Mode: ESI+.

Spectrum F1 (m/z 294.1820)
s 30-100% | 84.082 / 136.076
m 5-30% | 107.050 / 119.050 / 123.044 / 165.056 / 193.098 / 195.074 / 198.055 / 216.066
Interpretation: Tentatively Lysylphenylalanine, NCCCCC(N)C(=O)NC(Cc1ccccc1)C(=O)O or a related isomer (C15H23N3O3, [M+H]+). (p = 0.55). Retention 0.6 min.
Structure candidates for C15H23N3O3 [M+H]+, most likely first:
  0.55 Lysylphenylalanine, NCCCCC(N)C(=O)NC(Cc1ccccc1)C(=O)O
  0.06 phenylalanyllysine, NCCCCC(NC(=O)C(N)Cc1ccccc1)C(=O)O
  0.39 something else
Assigned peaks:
  84.082 = C5H10N+
  107.050 = C7H7O+
  119.050 = C8H7O+
  123.044 = C7H7O2+
  136.076 = C8H10NO+
  165.056 = C9H9O3+
  193.098 = C10H13N2O2+

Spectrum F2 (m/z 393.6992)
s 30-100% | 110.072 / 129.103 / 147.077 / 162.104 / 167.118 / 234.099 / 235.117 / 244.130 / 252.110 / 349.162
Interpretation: Low-mass fragments fit 147.077 C5H11N2O3+, 129.103 C6H13N2O+. Formula: undetermined. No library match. Retention 1.0 min.

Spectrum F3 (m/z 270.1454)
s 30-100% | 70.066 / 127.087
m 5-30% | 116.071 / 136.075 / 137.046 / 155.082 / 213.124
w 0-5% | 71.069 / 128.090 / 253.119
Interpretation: Likely Gly-Pro-Pro, NCC(=O)N1CCCC1C(=O)N1CCCC1C(=O)O or a close isomer (C12H19N3O4, [M+H]+). (p = 0.79). Retention 0.5 min.
Structure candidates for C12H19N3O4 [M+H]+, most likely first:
  0.79 Gly-Pro-Pro, NCC(=O)N1CCCC1C(=O)N1CCCC1C(=O)O
  0.21 something else
Assigned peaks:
  70.066 = C4H8N+
  116.071 = C5H10NO2+
  127.087 = C6H11N2O+
  136.075 = C8H10NO+
  155.082 = C7H11N2O2+
  213.124 = C10H17N2O3+ loss of C2H3NO

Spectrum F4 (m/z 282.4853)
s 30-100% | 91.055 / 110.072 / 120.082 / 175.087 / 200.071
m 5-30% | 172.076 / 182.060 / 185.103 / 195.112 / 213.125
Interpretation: Formula: undetermined. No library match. Retention 1.2 min.

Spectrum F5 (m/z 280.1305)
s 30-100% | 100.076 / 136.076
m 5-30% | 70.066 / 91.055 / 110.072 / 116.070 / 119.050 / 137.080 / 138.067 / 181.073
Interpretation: Ion formula probably C13H18N3O4+. (p = 0.58). Retention 1.3 min.
Assigned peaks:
  70.066 = C4H8N+
  91.055 = C7H7+
  100.076 = C5H10NO+
  110.072 = C5H8N3+
  116.070 = C5H10NO2+
  119.050 = C8H7O+
  136.076 = C8H10NO+
  138.067 = C6H8N3O+

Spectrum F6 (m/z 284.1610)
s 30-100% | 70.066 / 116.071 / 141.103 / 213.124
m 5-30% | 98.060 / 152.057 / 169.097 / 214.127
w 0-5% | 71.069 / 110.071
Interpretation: Likely Ala-Pro-Pro, CC(N)C(=O)N1CCCC1C(=O)N1CCCC1C(=O)O or a close isomer (C13H21N3O4, [M+H]+). (p = 0.76). Retention 0.5 min.
Structure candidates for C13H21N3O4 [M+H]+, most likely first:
  0.76 Ala-Pro-Pro, CC(N)C(=O)N1CCCC1C(=O)N1CCCC1C(=O)O
  0.24 something else
Assigned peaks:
  70.066 = C4H8N+
  98.060 = C5H8NO+
  110.071 = C5H8N3+
  116.071 = C5H10NO2+
  141.103 = C7H13N2O+
  169.097 = C8H13N2O2+
  213.124 = C10H17N2O3+ loss of C3H5NO

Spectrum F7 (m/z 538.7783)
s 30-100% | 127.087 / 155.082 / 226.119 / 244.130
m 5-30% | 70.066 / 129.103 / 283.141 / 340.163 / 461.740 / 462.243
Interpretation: Low-mass fragments fit 129.103 C6H13N2O+, 127.087 C6H11N2O+, 70.066 C4H8N+. Formula: undetermined. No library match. Retention 0.8 min.

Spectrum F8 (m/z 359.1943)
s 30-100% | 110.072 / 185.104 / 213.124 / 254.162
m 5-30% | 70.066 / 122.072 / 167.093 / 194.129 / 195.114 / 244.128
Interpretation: Low-mass fragments fit 122.072 C6H8N3+. Formula: undetermined. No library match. Retention 1.1 min.

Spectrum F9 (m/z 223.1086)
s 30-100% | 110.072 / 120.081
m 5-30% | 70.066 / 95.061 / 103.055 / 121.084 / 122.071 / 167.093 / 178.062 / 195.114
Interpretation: Likely formula C11H14N2O3 ([M+H]+, ion C11H15N2O3+). (p = 0.83). Retention 1.0 min.
Structure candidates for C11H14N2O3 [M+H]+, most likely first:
  0.06 Glycyl-phenylalanine, NCC(=O)NC(Cc1ccccc1)C(=O)O
  0.06 2-acetamido-N-hydroxy-3-phenylpropanamide, CC(=O)NC(Cc1ccccc1)C(=O)NO
  0.04 2-(methylcarbamoylamino)-3-phenylpropanoic acid, CNC(=O)NC(Cc1ccccc1)C(=O)O
  0.84 something else
Assigned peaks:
  70.066 = C4H8N+
  95.061 = C5H7N2+
  103.055 = C8H7+
  120.081 = C8H10N+
  195.114 = C10H15N2O2+ loss of CO

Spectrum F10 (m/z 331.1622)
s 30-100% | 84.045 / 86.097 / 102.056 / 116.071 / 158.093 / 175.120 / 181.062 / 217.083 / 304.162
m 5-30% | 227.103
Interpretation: Low-mass fragments fit 116.071 C5H10NO2+, 102.056 C4H8NO2+, 86.097 C5H12N+, 84.045 C4H6NO+. Formula: undetermined. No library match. Retention 0.7 min.

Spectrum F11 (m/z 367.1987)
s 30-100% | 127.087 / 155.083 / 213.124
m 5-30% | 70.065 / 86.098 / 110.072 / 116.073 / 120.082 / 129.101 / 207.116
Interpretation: Tentatively NCC(=O)N1CCCC1C(=O)N1CCCC1C(=O)N1CCCC1C(=O)O or a related isomer (C17H26N4O5, [M+H]+). (p = 0.62). Retention 1.2 min.
Structure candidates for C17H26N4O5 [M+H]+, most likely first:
  0.62 NCC(=O)N1CCCC1C(=O)N1CCCC1C(=O)N1CCCC1C(=O)O
  0.38 something else
Assigned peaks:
  70.065 = C4H8N+
  110.072 = C5H8N3+
  120.082 = C8H10N+
  127.087 = C6H11N2O+
  155.083 = C7H11N2O2+
  213.124 = C10H17N2O3+

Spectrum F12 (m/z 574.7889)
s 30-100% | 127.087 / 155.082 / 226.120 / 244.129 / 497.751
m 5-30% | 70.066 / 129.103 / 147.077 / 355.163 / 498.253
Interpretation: Low-mass fragments fit 155.082 C7H11N2O2+, 147.077 C5H11N2O3+, 129.103 C6H13N2O+, 127.087 C6H11N2O+, 70.066 C4H8N+. Formula: undetermined. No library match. Retention 1.3 min.

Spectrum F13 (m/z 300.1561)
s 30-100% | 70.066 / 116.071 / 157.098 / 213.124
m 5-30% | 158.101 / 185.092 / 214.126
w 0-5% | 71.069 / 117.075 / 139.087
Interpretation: Likely Ser-Pro-Pro, NC(CO)C(=O)N1CCCC1C(=O)N1CCCC1C(=O)O or a close isomer (C13H21N3O5, [M+H]+). (p = 0.77). Retention 0.4 min.
Structure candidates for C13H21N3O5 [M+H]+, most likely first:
  0.77 Ser-Pro-Pro, NC(CO)C(=O)N1CCCC1C(=O)N1CCCC1C(=O)O
  0.23 something else
Assigned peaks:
  70.066 = C4H8N+
  116.071 = C5H10NO2+
  139.087 = C7H11N2O+
  157.098 = C7H13N2O2+
  185.092 = C8H13N2O3+
  213.124 = C10H17N2O3+ loss of C3H5NO2

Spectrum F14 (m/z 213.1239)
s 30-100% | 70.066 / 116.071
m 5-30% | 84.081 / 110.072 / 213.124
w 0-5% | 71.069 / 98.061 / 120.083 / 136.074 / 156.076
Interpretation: Tentatively Pro-Pro, O=C(O)C1CCCN1C(=O)C1CCCN1 or a related isomer (C10H16N2O3, [M+H]+). (p = 0.68). Retention 0.3 min.
Structure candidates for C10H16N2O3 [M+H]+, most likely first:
  0.68 Pro-Pro, O=C(O)C1CCCN1C(=O)C1CCCN1
  0.32 something else
Assigned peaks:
  70.066 = C4H8N+
  84.081 = C5H10N+
  116.071 = C5H10NO2+ loss of C5H7NO
  213.124 = precursor

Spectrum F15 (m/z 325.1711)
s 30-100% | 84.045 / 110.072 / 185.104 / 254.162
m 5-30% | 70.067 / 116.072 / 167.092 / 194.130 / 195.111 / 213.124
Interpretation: Low-mass fragments fit 84.045 C4H6NO+. Formula: undetermined. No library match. Retention 1.4 min.

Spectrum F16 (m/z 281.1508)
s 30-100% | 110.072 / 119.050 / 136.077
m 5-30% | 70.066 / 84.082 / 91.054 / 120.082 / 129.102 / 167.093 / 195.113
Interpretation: Tentatively Tyrosyl-Valine, CC(C)C(NC(=O)C(N)Cc1ccc(O)cc1)C(=O)O or a related isomer (C14H20N2O4, [M+H]+). (p = 0.68). Retention 1.1 min.
Structure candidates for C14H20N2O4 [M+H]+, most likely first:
  0.24 Tyrosyl-Valine, CC(C)C(NC(=O)C(N)Cc1ccc(O)cc1)C(=O)O
  0.76 something else
Assigned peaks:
  84.082 = C5H10N+
  91.054 = C7H7+
  119.050 = C8H7O+
  120.082 = C8H10N+
  136.077 = C8H10NO+
  195.113 = C10H15N2O2+ loss of C4H6O2

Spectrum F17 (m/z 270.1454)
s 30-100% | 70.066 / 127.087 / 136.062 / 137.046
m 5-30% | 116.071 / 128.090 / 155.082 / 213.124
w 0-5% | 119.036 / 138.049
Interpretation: Likely Gly-Pro-Pro, NCC(=O)N1CCCC1C(=O)N1CCCC1C(=O)O or a close isomer (C12H19N3O4, [M+H]+). (p = 0.72). Retention 0.5 min.
Structure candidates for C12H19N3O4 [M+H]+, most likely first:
  0.72 Gly-Pro-Pro, NCC(=O)N1CCCC1C(=O)N1CCCC1C(=O)O
  0.28 something else
Assigned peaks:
  70.066 = C4H8N+
  116.071 = C5H10NO2+
  127.087 = C6H11N2O+
  155.082 = C7H11N2O2+
  213.124 = C10H17N2O3+ loss of C2H3NO

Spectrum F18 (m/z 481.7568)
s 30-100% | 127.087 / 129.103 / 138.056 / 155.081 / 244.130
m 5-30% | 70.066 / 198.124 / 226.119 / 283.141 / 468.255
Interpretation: Low-mass fragments fit 138.056 C7H8NO2+, 129.103 C6H13N2O+, 127.087 C6H11N2O+. Formula: undetermined. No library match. Retention 1.0 min.

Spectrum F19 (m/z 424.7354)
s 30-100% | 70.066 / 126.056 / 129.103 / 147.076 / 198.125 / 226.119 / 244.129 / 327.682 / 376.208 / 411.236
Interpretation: Low-mass fragments fit 129.103 C6H13N2O+, 126.056 C6H8NO2+, 70.066 C4H8N+. Formula: undetermined. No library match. Retention 0.9 min.

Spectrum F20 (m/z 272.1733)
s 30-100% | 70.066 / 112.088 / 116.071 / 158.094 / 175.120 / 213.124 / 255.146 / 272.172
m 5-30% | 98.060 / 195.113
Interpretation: Likely Prolylarginine, N=C(N)NCCCC(NC(=O)C1CCCN1)C(=O)O or a close isomer (C11H21N5O3, [M+H]+). (p = 0.74). Retention 0.3 min.
Structure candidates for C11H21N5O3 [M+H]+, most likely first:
  0.21 NC(N)=NCCCC(N)C(=O)N1CCCC1C(=O)O
  0.06 Prolylarginine, N=C(N)NCCCC(NC(=O)C1CCCN1)C(=O)O
  0.73 something else
Assigned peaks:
  70.066 = C4H8N+
  98.060 = C5H8NO+
  112.088 = C5H10N3+
  116.071 = C5H10NO2+
  158.094 = C6H12N3O2+
  175.120 = C6H15N4O2+ loss of C5H7NO
  195.113 = C10H15N2O2+ loss of CH7N3O
  213.124 = C10H17N2O3+ loss of CH5N3
  255.146 = C11H19N4O3+ loss of NH3
  272.172 = precursor

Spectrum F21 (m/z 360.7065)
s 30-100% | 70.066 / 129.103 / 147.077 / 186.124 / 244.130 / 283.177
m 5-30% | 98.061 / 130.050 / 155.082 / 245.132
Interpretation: Low-mass fragments fit 147.077 C5H11N2O3+, 130.050 C5H8NO3+, 129.103 C6H13N2O+, 98.061 C5H8NO+, 70.066 C4H8N+. Formula: undetermined. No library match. Retention 0.8 min.

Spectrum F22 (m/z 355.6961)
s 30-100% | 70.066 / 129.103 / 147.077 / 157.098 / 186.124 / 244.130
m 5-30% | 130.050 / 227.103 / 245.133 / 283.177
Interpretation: Low-mass fragments fit 147.077 C5H11N2O3+, 130.050 C5H8NO3+, 129.103 C6H13N2O+, 70.066 C4H8N+. Formula: undetermined. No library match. Retention 0.6 min.

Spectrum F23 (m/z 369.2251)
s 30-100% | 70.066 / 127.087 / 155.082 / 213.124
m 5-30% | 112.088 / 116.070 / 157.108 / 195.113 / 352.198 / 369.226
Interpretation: Likely H-arg-pro-pro-oh sulfate salt, NC(N)=NCCCC(N)C(=O)N1CCCC1C(=O)N1CCCC1C(=O)O or a close isomer (C16H28N6O4, [M+H]+). Likely class: Polypeptides. (p = 0.76). Retention 0.8 min.
Structure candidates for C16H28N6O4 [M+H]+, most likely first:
  0.76 H-arg-pro-pro-oh sulfate salt, NC(N)=NCCCC(N)C(=O)N1CCCC1C(=O)N1CCCC1C(=O)O
  0.24 something else
Assigned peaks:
  70.066 = C4H8N+
  112.088 = C5H10N3+
  116.070 = C5H10NO2+
  127.087 = C6H11N2O+
  155.082 = C7H11N2O2+
  157.108 = C6H13N4O+
  213.124 = C10H17N2O3+
  352.198 = C16H26N5O4+ loss of NH3
  369.226 = precursor

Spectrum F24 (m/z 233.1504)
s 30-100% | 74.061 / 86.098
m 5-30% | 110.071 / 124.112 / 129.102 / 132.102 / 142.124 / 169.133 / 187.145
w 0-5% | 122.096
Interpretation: Tentatively Threonylleucine, CC(C)CC(NC(=O)C(N)C(C)O)C(=O)O or a related isomer (C10H20N2O4, [M+H]+). Likely class: Carboxylic acids and derivatives. (p = 0.63). Retention 0.8 min.
Structure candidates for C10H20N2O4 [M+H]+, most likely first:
  0.49 Threonylleucine, CC(C)CC(NC(=O)C(N)C(C)O)C(=O)O
  0.07 Thr-Ile, CCC(C)C(NC(=O)C(N)C(C)O)C(=O)O
  0.44 something else
Assigned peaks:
  74.061 = C3H8NO+
  86.098 = C5H12N+
  122.096 = C8H12N+
  124.112 = C8H14N+
  132.102 = C6H14NO2+
  142.124 = C8H16NO+ loss of C2H5NO3
  187.145 = C9H19N2O2+ loss of CH2O2

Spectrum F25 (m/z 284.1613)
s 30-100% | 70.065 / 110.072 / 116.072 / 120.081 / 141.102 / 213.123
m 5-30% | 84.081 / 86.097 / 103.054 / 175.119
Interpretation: Composition C13H22N3O4+; not identified further. (p = 0.91). Retention 0.8 min.
Assigned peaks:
  70.065 = C4H8N+
  84.081 = C5H10N+
  86.097 = C5H12N+
  103.054 = C8H7+
  110.072 = C5H8N3+
  116.072 = C5H10NO2+
  120.081 = C8H10N+
  141.102 = C7H13N2O+

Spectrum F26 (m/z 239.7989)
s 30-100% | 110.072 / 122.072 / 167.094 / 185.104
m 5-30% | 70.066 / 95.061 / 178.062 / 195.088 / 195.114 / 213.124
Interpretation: Formula: undetermined. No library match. Retention 1.0 min.

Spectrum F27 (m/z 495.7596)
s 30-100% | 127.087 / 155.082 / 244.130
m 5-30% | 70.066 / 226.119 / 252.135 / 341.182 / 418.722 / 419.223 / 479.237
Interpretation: Low-mass fragments fit 155.082 C7H11N2O2+, 127.087 C6H11N2O+, 70.066 C4H8N+. Formula: undetermined. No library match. Retention 1.3 min.

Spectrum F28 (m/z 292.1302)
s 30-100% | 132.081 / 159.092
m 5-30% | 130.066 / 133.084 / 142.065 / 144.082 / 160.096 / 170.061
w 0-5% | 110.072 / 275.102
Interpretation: Likely Trp-Ser, NC(Cc1c[nH]c2ccccc12)C(=O)NC(CO)C(=O)O or a close isomer (C14H17N3O4, [M+H]+). (p = 0.74). Retention 1.0 min.
Structure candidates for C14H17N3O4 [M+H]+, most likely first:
  0.74 Trp-Ser, NC(Cc1c[nH]c2ccccc12)C(=O)NC(CO)C(=O)O
  0.26 something else
Assigned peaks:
  110.072 = C5H8N3+
  130.066 = C9H8N+
  132.081 = C9H10N+
  142.065 = C10H8N+
  144.082 = C10H10N+
  159.092 = C10H11N2+
  170.061 = C11H8NO+

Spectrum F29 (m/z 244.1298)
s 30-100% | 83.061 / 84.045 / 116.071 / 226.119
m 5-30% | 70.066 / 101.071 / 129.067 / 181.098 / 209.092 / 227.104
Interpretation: Tentatively glutaminylproline, NC(=O)CCC(N)C(=O)N1CCCC1C(=O)O or a related isomer (C10H17N3O4, [M+H]+). (p = 0.60). Retention 0.3 min.
Structure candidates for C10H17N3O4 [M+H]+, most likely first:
  0.60 glutaminylproline, NC(=O)CCC(N)C(=O)N1CCCC1C(=O)O
  0.40 something else
Assigned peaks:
  70.066 = C4H8N+
  83.061 = C4H7N2+
  84.045 = C4H6NO+
  101.071 = C4H9N2O+
  116.071 = C5H10NO2+
  129.067 = C5H9N2O2+
  181.098 = C9H13N2O2+ loss of CH5NO2
  209.092 = C10H13N2O3+ loss of H2O + NH3
  226.119 = C10H16N3O3+ loss of H2O
  227.104 = C10H15N2O4+ loss of NH3

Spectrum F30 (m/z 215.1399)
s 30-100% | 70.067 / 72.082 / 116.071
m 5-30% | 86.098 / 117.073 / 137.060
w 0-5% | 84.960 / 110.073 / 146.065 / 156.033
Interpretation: Likely formula C10H18N2O3 ([M+H]+, ion C10H19N2O3+). This scan alone may not settle the call. (p = 0.92). Retention 0.7 min.
Assigned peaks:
  72.082 = C4H10N+
  116.071 = C5H10NO2+ loss of C5H9NO
  137.060 = C8H9O2+ loss of C2H10N2O

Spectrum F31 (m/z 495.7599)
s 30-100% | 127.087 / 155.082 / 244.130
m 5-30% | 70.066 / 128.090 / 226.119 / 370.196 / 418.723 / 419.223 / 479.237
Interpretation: Low-mass fragments fit 127.087 C6H11N2O+, 70.066 C4H8N+. Formula: undetermined. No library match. Retention 1.4 min.

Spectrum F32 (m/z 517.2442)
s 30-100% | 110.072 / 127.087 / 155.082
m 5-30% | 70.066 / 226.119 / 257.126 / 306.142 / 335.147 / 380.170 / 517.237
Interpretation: Low-mass fragments fit 155.082 C7H11N2O2+, 127.087 C6H11N2O+, 110.072 C5H8N3+, 70.066 C4H8N+. Formula: undetermined. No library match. Retention 0.5 min.

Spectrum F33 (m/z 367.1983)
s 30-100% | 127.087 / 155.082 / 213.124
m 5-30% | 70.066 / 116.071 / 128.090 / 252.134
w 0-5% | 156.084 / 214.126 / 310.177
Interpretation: Tentatively NCC(=O)N1CCCC1C(=O)N1CCCC1C(=O)N1CCCC1C(=O)O or a related isomer (C17H26N4O5, [M+H]+). (p = 0.65). Retention 0.6 min.
Structure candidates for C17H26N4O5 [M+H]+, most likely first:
  0.65 NCC(=O)N1CCCC1C(=O)N1CCCC1C(=O)N1CCCC1C(=O)O
  0.35 something else
Assigned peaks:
  70.066 = C4H8N+
  116.071 = C5H10NO2+
  127.087 = C6H11N2O+
  155.082 = C7H11N2O2+
  213.124 = C10H17N2O3+
  252.134 = C12H18N3O3+

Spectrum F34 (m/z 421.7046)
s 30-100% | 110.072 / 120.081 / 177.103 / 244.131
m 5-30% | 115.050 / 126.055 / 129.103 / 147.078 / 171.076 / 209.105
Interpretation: Low-mass fragments fit 120.081 C8H10N+, 115.050 C4H7N2O2+. Formula: undetermined. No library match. Retention 1.2 min.

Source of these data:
Sample origin: Homo sapiens
Instrument: maXis
Time: time point 3
Material: saliva
Extract: methanol
Title: SEED - Saliva Metabolomics
